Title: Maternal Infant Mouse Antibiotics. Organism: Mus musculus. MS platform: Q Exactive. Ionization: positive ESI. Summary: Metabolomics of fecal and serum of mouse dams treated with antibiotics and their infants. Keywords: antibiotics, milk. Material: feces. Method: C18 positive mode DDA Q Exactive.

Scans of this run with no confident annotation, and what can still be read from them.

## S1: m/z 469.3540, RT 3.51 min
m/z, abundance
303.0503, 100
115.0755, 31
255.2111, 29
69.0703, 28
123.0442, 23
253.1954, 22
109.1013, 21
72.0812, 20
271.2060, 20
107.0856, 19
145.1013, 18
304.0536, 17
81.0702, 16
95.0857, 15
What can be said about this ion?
By mass alone: 145.1013 C11H13+, 123.0442 C7H7O2+, 115.0755 C6H11O2+, 109.1013 C8H13+, 107.0856 C8H11+, 95.0857 C7H11+, 81.0702 C6H9+, 72.0812 C4H10N+, 69.0703 C5H9+. No formula scored well. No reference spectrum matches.

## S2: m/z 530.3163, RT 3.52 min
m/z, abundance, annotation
124.0429, 100, C3H10NO2S+
120.0809, 40, C8H10N+
147.1171, 40, C11H15+
253.1953, 39, C19H25+
86.0966, 38, C5H12N+
116.0708, 35, C5H10NO2+
133.1013, 33, C10H13+
175.1122, 27, C12H15O+
81.0702, 24, C6H9+
95.0855, 23, C7H11+
255.2108, 23, C19H27+
126.0222, 20, C2H8NO3S+
70.0655, 20, C4H8N+
105.0700, 20, C8H9+
What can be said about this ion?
C27H48NO7S+; most likely C27H47NO7S as [M+H]+. No structure assigned. Class: Steroids and steroid derivatives. A better scan would help confirm this. (p = 0.89)

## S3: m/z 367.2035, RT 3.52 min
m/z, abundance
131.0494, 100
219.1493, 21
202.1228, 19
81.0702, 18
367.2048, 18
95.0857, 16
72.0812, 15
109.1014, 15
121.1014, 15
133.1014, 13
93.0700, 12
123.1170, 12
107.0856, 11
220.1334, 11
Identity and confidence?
By mass alone: 133.1014 C10H13+, 123.1170 C9H15+, 109.1014 C8H13+, 107.0856 C8H11+, 95.0857 C7H11+, 93.0700 C7H9+, 81.0702 C6H9+, 72.0812 C4H10N+. No formula scored well. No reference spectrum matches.
